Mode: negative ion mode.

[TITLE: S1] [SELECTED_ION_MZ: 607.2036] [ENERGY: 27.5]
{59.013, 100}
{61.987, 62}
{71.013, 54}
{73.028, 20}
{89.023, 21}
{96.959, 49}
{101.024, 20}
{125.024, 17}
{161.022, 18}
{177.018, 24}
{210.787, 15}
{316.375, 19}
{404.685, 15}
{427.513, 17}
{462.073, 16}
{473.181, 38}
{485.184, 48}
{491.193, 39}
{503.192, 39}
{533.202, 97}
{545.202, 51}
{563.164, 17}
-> Ion formula probably C29H35O14-.

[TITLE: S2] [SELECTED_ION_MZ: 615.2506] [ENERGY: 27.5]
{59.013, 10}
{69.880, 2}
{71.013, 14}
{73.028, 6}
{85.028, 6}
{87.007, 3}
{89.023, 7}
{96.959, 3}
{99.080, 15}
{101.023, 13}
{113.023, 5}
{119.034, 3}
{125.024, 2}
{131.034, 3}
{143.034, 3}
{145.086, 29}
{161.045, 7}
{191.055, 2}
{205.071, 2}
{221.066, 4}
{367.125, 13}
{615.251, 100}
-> Tentative formulas, best first: C26H39N4O13-, score 0.08.

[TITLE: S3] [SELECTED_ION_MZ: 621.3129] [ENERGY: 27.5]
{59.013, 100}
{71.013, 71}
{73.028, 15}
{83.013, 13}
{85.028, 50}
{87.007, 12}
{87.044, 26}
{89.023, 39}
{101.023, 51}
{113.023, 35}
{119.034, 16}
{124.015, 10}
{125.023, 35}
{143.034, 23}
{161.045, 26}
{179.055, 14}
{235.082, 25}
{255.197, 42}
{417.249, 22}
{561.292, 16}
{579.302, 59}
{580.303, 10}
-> Losses from the precursor: C2H2O to 579.302, C2H4O2 to 561.292.

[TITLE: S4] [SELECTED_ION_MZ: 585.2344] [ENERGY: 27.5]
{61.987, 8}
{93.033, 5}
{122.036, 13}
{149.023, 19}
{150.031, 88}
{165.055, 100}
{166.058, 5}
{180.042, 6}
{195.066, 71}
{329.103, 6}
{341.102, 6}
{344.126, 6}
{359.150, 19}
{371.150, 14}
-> Small ions: 150.031 C6H4N3O2-, 122.036 C5H4N3O-.

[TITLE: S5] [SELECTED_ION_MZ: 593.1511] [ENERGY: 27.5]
{187.039, 4}
{211.039, 4} C13H7O3-
{227.035, 43} C13H7O4-
{229.050, 13} C13H9O4-
{255.030, 67}
{256.035, 8}
{257.045, 9} C14H9O5-
{284.033, 61} C15H8O6-•
{285.040, 94} C15H9O6-
{286.044, 7}
{593.151, 100} C27H29O15- precursor
-> Tentatively kaempferol-3-O-rutinoside, CC1OC(OCC2OC(Oc3c(-c4ccc(O)cc4)oc4cc(O)cc(O)c4c3=O)C(O)C(O)C2O)C(O)C(O)C1O or a related isomer (C27H30O15, [M-H]-). Class: Flavonoids. Estimated probability 0.67.
Chance of each structure for C27H30O15 [M-H]-: kaempferol-3-O-rutinoside, CC1OC(OCC2OC(Oc3c(-c4ccc(O)cc4)oc4cc(O)cc(O)c4c3=O)C(O)C(O)C2O)C(O)C(O)C1O: 0.67; Kaempferol-3-O-glucoside-3''-rhamnoside, CC1OC(OC2C(O)C(CO)OC(Oc3c(-c4ccc(O)cc4)oc4cc(O)cc(O)c4c3=O)C2O)C(O)C(O)C1O: 0.03; Kaempferol-7-O-neohesperidoside, CC1OC(OC2C(Oc3c(-c4ccc(O)cc4)oc4cc(O)cc(O)c4c3=O)OC(CO)C(O)C2O)C(O)C(O)C1O: 0.03; not listed: 0.27

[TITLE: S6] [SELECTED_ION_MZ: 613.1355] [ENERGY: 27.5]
{61.987, 9}
{75.007, 22}
{96.959, 26}
{109.028, 29}
{123.044, 14}
{151.039, 12} C8H7O3-
{165.019, 8} C8H5O4-
{177.018, 7}
{189.019, 15}
{195.066, 8} C10H11O4-
{215.034, 14} C12H7O4-
{217.014, 12}
{242.022, 7}
{243.029, 7} C13H7O5-
{269.010, 8}
{274.012, 7}
{341.067, 31} C18H13O7-
{393.062, 34} C21H13O8-
{461.089, 7} C25H17O9-
{503.099, 100} C27H19O10-
{504.102, 18}
{613.135, 33} C33H25O12- precursor
-> Ion formula probably C33H25O12-. Estimated probability 0.89.

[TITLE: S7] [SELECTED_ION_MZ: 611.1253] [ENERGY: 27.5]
{110.000, 7}
{111.008, 4} C5H3O3-
{139.003, 7}
{151.003, 10}
{152.011, 6}
{165.990, 8}
{178.998, 12}
{227.034, 6} C13H7O4-
{242.022, 4}
{243.030, 9} C13H7O5-
{255.030, 6}
{259.025, 5} C13H7O6-
{270.017, 7}
{271.025, 42}
{272.030, 6}
{287.020, 15}
{288.027, 8}
{299.020, 44}
{315.015, 4}
{316.022, 100} C15H8O8-•
{317.028, 25}
{611.125, 80} C26H27O17- precursor
-> Tentatively O=c1c(OC2OCC(O)C(O)C2OC2OC(CO)C(O)C(O)C2O)c(-c2cc(O)c(O)c(O)c2)oc2cc(O)cc(O)c12 or a related isomer (C26H28O17, [M-H]-). Class: Flavonoids. Estimated probability 0.52.

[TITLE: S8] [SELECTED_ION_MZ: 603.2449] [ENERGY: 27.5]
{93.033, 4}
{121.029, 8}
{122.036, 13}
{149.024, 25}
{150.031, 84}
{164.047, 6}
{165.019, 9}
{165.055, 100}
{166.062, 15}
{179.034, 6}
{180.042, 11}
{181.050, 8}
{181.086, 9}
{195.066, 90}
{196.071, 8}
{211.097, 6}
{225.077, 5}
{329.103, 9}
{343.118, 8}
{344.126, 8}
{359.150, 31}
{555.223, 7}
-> Small ions: 150.031 C6H4N3O2-, 122.036 C5H4N3O-. Tentative formulas, best first: C32H35N4O8-, score 0.09.

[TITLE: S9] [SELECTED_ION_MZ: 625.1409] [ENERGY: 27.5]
{110.000, 7}
{139.003, 10}
{151.002, 14}
{152.011, 7}
{165.990, 8}
{166.997, 6}
{178.998, 12}
{199.039, 6}
{242.022, 5}
{243.029, 11}
{255.031, 9}
{259.025, 5} C13H7O6-
{270.017, 7}
{271.025, 52}
{272.029, 8}
{287.020, 18}
{288.026, 9}
{299.020, 40}
{300.024, 9}
{316.022, 75} C15H8O8-•
{317.029, 33} C15H9O8-
{625.140, 100} C27H29O17- precursor
-> [M-H]- of C27H30O17; probably myricetin-3-rutinoside, CC1OC(OCC2OC(Oc3c(-c4cc(O)c(O)c(O)c4)oc4cc(O)cc(O)c4c3=O)C(O)C(O)C2O)C(O)C(O)C1O or a near isomer. Class: Flavonoids. Estimated probability 0.78.

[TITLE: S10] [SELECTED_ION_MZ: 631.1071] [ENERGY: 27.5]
{151.003, 5}
{178.998, 4}
{243.030, 6} C13H7O5-
{255.030, 18}
{271.025, 41}
{300.027, 100} C15H8O7-•
{301.033, 17}
{595.130, 87} C26H27O16- loss of HCl
{596.133, 15}
-> Tentatively Quercetin 3-sambubioside, O=c1c(OC2OC(CO)C(O)C(O)C2OC2OCC(O)C(O)C2O)c(-c2ccc(O)c(O)c2)oc2cc(O)cc(O)c12 or a related isomer (C26H28O16, [M+Cl]-). Class: Flavonoids. Estimated probability 0.52.
Chance of each structure for C26H28O16 [M+Cl]-: Quercetin 3-sambubioside, O=c1c(OC2OC(CO)C(O)C(O)C2OC2OCC(O)C(O)C2O)c(-c2ccc(O)c(O)c2)oc2cc(O)cc(O)c12: 0.08; O=c1c(OC2OC(CO)C(O)C2OC2OC(CO)C(O)C(O)C2O)c(-c2ccc(O)c(O)c2)oc2cc(O)cc(O)c12: 0.05; O=c1c(OC2OC(CO)C(OC3OC(CO)C(O)C3O)C(O)C2O)c(-c2ccc(O)c(O)c2)oc2cc(O)cc(O)c12: 0.04; O=c1c(OC2OC(CO)C(O)C(O)C2OC2OC(CO)C(O)C2O)c(-c2ccc(O)c(O)c2)oc2cc(O)cc(O)c12: 0.04; not listed: 0.79

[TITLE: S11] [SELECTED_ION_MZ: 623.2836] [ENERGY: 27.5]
{61.987, 7}
{78.958, 100}
{83.049, 7}
{96.968, 12}
{152.995, 56} C3H6O5P-
{163.112, 6} C11H15O-
{209.118, 97} C12H17O3-
{210.121, 6}
{227.129, 12} C12H19O4-
{363.121, 27} C15H24O8P-
{381.134, 9}
{395.147, 6} C16H28O9P-
{591.258, 36} C27H44O12P- loss of CH4O
{592.259, 6}
{623.283, 27} C28H48O13P- precursor
-> Composition C28H48O13P-; not identified further. Class: Glycerophospholipids. Estimated probability 0.97.

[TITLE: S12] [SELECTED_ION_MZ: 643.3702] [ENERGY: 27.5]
{136.052, 25} C8H8O2-•
{137.023, 5}
{149.060, 6} C9H9O2-
{165.018, 16} C8H5O4-
{165.091, 14} C10H13O2-
{166.026, 3}
{179.034, 4} C9H7O4-
{180.042, 9} C9H8O4-•
{181.050, 3} C9H9O4-
{195.066, 11} C10H11O4-
{197.118, 4} C11H17O3-
{209.117, 4} C12H17O3-
{225.077, 8} C11H13O5-
{315.217, 11} C17H31O5-
{417.155, 3}
{435.311, 7} C26H43O5-
{463.306, 4} C27H43O6-
{480.306, 6}
{481.316, 28} C27H45O7-
{482.324, 3} C27H46O7-•
{595.217, 5}
{643.370, 100} C33H55O12- precursor
-> Ion C33H55O12-, likely [M-H]- of C33H56O12; structure open. Estimated probability 0.75.

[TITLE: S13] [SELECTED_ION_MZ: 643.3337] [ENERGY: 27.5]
{169.123, 7} C10H17O2-
{197.118, 100} C11H17O3-
{198.121, 6}
{209.118, 96} C12H17O3-
{210.121, 6}
{227.129, 15} C12H19O4-
{253.093, 10} C9H17O8-
-> Ion C32H51O13-, likely [M-H]- of C32H52O13; structure open. Estimated probability 0.72.

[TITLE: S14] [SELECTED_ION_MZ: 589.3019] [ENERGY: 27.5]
{59.013, 100}
{61.987, 13}
{75.007, 5}
{365.212, 19} C24H29O3-
{381.243, 15} C25H33O3-
{383.222, 12} C24H31O4-
{391.228, 25} C26H31O3-
{409.239, 43} C26H33O4-
{410.243, 6}
{547.295, 5}
-> Ion formula probably C32H45O10-. Estimated probability 0.84.

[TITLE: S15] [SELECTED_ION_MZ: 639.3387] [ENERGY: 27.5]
{59.013, 24}
{71.013, 22}
{78.958, 18}
{87.007, 9}
{89.023, 12}
{101.023, 18}
{113.023, 10} C5H5O3-
{125.096, 17}
{152.995, 12}
{171.102, 60} C9H15O3-
{209.118, 47} C12H17O3-
{211.134, 48} C12H19O3-
{215.144, 14} C15H19O-
{233.154, 40} C15H21O2-
{235.082, 13} C9H15O7-
{249.149, 32} C15H21O3-
{385.238, 32} C24H33O4-
{403.249, 45} C24H35O5-
{421.259, 14} C24H37O6-
{621.328, 100} C33H49O11- loss of H2O
{622.332, 22}
{639.338, 46} C33H51O12- precursor
-> Ion formula probably C33H51O12-. Estimated probability 0.63.

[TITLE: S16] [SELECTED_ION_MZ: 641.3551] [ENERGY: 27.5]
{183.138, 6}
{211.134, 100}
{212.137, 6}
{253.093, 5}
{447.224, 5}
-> Tentative formulas, best first: C34H49N4O8-, score 0.09.

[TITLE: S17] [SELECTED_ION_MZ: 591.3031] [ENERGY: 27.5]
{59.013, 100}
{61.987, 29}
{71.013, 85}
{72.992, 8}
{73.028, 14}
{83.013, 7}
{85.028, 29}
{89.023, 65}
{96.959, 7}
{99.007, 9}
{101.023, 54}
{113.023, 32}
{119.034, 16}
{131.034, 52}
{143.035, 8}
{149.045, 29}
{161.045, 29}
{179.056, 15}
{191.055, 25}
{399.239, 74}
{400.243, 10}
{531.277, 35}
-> Tentative formulas, best first: C29H43N4O9-, score 0.11.

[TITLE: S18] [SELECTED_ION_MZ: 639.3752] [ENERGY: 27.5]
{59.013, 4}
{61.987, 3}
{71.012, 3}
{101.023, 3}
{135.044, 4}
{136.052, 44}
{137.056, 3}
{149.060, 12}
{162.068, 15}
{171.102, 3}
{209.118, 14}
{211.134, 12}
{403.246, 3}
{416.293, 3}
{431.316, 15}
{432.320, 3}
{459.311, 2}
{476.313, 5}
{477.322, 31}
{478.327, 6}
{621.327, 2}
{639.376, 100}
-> Losses from the precursor: C6H10O5 to 477.322. Tentative formulas, best first: C35H51N4O7-, score 0.16.

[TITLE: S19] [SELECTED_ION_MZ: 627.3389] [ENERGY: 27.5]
{169.123, 5} C10H17O2-
{183.138, 8} C11H19O2-
{197.118, 100} C11H17O3-
{198.121, 5}
{211.133, 94} C12H19O3-
{212.137, 6}
{253.093, 9} C9H17O8-
-> Ion formula probably C32H51O12-. Estimated probability 0.51.

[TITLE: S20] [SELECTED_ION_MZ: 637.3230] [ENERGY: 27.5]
{59.013, 10}
{71.013, 10}
{87.007, 5}
{89.023, 5}
{101.023, 8}
{113.024, 4} C5H5O3-
{125.096, 10} C8H13O-
{187.148, 5} C14H19-
{209.118, 12} C12H17O3-
{213.128, 6} C15H17O-
{231.139, 13} C15H19O2-
{383.223, 14} C24H31O4-
{401.233, 15} C24H33O5-
{619.312, 100} C33H47O11- loss of H2O
{620.316, 21}
{637.322, 18} C33H49O12- precursor
-> Ion formula probably C33H49O12-. Estimated probability 0.56.

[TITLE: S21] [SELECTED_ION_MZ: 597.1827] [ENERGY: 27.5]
{81.033, 9}
{119.049, 9}
{123.044, 17} C7H7O2-
{125.023, 11}
{139.039, 10} C7H7O3-
{165.055, 8} C9H9O3-
{167.034, 30} C8H7O4-
{179.034, 8} C9H7O4-
{189.055, 9} C11H9O3-
{209.045, 31} C10H9O5-
{239.056, 12} C11H11O6-
{315.087, 19} C17H15O6-
{327.087, 9} C18H15O6-
{345.097, 8} C18H17O7-
{357.098, 100} C19H17O7-
{358.102, 10}
{387.109, 74} C20H19O8-
{388.112, 9}
{417.119, 22} C21H21O9-
{459.129, 9} C23H23O10-
{477.140, 17} C23H25O11-
{597.188, 7} C27H33O15- precursor
-> [M-H]- of C27H34O15; best candidate, uncertain: Phloretin + C-Hex, C-Hex, O=C(CCc1ccc(O)cc1)c1c(O)c(C2OC(CO)C(O)C(O)C2O)c(O)c(C2OC(CO)C(O)C(O)C2O)c1O. Estimated probability 0.53.
Chance of each structure for C27H34O15 [M-H]-: Phloretin + C-Hex, C-Hex, O=C(CCc1ccc(O)cc1)c1c(O)c(C2OC(CO)C(O)C(O)C2O)c(O)c(C2OC(CO)C(O)C(O)C2O)c1O: 0.53; not listed: 0.47

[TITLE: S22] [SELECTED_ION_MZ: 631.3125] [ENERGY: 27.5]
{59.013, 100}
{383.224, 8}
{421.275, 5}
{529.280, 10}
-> Ion formula probably C34H47O11-.

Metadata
Organism listed for the study: Kadsura longipedunculata
Mass spectrometer: Q Exactive
Project: Reference metabolome of Kadsura longipedunculata, several tissues, redundant spectra removed
